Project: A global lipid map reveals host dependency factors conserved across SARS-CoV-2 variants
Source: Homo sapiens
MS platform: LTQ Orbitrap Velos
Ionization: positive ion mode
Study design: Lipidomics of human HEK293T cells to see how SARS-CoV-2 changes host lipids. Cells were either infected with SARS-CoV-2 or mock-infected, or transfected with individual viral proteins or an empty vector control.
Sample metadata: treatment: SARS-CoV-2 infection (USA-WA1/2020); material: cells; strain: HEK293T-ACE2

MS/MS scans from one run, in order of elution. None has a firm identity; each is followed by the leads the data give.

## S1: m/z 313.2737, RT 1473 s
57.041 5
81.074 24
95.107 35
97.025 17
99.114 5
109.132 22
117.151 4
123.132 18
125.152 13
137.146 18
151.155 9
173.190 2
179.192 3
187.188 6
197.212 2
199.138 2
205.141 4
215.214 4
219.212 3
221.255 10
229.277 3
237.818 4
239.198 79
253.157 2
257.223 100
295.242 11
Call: Composition C19H37O3+; not identified further. This scan alone may not settle the call. Much of the strong signal is not assigned to this ion.

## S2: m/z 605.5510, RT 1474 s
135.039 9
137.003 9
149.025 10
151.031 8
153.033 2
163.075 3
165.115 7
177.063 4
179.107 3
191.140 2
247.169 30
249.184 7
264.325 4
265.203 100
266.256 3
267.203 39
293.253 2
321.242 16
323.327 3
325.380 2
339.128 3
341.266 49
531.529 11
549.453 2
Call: Composition C39H73O4+; not identified further. This scan alone may not settle the call. Much of the strong signal is not assigned to this ion.

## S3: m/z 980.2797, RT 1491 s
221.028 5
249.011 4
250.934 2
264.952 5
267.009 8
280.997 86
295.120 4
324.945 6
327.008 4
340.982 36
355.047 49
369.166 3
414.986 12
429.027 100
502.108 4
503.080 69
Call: Likely siloxane background ion. This scan alone may not settle the call.

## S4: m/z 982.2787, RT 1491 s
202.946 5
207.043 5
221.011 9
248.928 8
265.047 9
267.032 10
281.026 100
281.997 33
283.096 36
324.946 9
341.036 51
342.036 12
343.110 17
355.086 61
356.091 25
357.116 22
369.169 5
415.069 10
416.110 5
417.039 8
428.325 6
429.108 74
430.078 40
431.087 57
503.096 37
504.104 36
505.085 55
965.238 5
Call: Likely siloxane background ion. This scan alone may not settle the call.

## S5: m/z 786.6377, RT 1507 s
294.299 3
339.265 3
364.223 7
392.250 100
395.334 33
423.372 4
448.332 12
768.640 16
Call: Tentatively the lipid PE 40:0 (C45H90NO8P, [M+H-H2O]+).

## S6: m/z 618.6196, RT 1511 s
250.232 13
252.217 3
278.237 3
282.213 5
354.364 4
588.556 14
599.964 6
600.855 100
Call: Tentative composition C41H80NO2+. This scan alone may not settle the call. Much of the strong signal is not assigned to this ion.

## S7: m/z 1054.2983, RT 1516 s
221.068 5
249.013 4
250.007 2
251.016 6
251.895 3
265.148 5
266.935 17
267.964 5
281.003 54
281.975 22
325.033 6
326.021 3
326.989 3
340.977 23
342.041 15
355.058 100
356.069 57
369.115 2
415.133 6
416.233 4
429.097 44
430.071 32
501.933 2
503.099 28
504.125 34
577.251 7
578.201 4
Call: Likely siloxane background ion. This scan alone may not settle the call.

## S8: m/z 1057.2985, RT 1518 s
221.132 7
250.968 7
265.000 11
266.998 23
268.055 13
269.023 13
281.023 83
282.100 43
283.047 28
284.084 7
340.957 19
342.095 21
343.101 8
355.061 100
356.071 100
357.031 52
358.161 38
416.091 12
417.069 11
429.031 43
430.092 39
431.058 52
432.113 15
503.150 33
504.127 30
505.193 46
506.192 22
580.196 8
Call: Likely siloxane background ion. This scan alone may not settle the call.

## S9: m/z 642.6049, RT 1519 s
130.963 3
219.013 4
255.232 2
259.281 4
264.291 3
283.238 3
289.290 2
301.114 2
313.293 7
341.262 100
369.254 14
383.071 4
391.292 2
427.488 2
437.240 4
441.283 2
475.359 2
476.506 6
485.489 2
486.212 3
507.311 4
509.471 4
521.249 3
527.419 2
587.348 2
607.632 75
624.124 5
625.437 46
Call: Composition C39H80NO5+; not identified further. This scan alone may not settle the call. Much of the strong signal is not assigned to this ion.

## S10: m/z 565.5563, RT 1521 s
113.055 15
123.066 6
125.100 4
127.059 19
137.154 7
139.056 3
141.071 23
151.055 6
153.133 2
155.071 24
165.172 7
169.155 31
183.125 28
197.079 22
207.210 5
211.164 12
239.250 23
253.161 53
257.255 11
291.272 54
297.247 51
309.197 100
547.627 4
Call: Fragments with one fitting formula: 155.071 C8H11O3+, 151.055 C12H7+, 123.066 C5H7N4+.

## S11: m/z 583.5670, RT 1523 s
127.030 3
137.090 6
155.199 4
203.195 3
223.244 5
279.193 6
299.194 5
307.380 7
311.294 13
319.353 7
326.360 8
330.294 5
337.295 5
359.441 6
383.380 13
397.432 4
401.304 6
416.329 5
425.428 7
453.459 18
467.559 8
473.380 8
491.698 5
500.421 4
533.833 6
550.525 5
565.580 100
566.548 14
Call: Composition C37H75O4+; not identified further. This scan alone may not settle the call.

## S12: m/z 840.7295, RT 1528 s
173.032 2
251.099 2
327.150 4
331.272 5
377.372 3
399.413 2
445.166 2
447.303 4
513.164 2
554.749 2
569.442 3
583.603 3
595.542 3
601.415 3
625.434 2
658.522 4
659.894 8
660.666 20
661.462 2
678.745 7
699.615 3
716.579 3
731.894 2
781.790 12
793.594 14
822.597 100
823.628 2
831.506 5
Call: Tentative composition C50H98NO8+. Much of the strong signal is not assigned to this ion.

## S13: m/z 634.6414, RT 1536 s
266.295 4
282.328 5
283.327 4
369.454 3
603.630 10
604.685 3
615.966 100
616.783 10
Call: Composition C42H82NO2+; not identified further. What was isolated is the M+2 isotope of that ion.

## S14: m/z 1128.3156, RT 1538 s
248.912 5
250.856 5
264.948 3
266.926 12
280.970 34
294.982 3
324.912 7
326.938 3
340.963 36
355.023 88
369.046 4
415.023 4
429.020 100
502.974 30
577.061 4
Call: Likely siloxane background ion. This scan alone may not settle the call.

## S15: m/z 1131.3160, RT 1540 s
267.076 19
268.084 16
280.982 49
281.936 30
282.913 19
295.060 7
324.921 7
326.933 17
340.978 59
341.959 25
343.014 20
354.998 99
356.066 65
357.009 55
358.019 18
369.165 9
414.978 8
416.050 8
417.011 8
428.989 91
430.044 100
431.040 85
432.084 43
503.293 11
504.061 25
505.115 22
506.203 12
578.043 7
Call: Likely siloxane background ion. This scan alone may not settle the call.
